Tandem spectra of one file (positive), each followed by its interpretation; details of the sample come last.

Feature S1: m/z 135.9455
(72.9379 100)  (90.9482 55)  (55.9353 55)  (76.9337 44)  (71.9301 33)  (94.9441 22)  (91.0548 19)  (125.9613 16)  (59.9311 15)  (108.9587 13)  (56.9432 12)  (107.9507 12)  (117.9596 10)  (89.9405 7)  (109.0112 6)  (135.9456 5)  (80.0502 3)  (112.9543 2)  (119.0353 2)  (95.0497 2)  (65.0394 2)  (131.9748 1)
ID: Likely inorganic or metal-containing ion. Observed at 0.2 min. CE 60.

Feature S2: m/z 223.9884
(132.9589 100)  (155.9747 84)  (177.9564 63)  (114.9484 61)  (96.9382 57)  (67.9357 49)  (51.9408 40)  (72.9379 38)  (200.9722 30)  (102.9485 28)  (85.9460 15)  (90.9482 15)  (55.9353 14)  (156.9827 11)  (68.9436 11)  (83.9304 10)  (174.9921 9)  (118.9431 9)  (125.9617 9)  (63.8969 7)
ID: Likely inorganic or metal-containing ion. Observed at 0.3 min. CE 60.

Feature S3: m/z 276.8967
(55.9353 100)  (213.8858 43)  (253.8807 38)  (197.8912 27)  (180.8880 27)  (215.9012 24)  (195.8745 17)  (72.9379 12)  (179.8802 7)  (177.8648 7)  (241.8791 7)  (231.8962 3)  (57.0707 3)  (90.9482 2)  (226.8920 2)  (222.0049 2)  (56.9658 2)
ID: Likely inorganic or metal-containing ion. Observed at 0.3 min. CE 60.

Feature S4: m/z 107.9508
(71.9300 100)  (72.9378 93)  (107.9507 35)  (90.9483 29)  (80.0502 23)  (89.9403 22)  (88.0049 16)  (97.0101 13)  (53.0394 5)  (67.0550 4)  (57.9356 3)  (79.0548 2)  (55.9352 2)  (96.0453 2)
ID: Likely inorganic or metal-containing ion. Observed at 0.0 min. CE 60.

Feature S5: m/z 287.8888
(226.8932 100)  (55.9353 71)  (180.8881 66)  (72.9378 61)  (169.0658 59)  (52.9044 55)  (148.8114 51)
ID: Likely inorganic or metal-containing ion. Observed at 0.3 min. CE 60.

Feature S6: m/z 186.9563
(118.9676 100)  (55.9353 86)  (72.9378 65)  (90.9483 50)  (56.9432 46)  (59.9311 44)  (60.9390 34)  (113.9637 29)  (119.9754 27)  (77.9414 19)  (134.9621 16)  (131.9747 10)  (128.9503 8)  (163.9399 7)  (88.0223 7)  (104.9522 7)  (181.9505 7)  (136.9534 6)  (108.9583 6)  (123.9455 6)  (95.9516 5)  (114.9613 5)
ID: Likely inorganic or metal-containing ion. The spectrum may be mixed. Observed at 0.1 min. CE 60.

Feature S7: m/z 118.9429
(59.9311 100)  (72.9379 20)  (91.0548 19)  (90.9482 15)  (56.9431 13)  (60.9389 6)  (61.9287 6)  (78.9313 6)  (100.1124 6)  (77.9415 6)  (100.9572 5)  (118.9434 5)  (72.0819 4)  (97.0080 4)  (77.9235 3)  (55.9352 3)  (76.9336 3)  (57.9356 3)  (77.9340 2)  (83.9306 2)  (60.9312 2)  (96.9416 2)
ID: Likely inorganic or metal-containing ion. Observed at 0.3 min. CE 60.

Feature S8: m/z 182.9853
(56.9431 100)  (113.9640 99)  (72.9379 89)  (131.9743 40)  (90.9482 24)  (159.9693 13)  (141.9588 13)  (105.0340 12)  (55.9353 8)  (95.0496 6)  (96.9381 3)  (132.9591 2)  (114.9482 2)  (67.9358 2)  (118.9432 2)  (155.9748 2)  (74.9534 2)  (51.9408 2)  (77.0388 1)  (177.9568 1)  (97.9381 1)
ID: Likely inorganic or metal-containing ion. Observed at 0.3 min. CE 60.

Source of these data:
Source: Rattus norvegicus
Acquired on: Thermo Q Exactive Orbitrap
Preparation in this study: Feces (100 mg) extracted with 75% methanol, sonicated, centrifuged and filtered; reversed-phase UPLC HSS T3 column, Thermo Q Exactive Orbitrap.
Time: 2 weeks
Material: feces
Treatment: Rhododendron molle extract
Health: CCl4-induced liver fibrosis
Dose: 0.315 g/kg body weight
Data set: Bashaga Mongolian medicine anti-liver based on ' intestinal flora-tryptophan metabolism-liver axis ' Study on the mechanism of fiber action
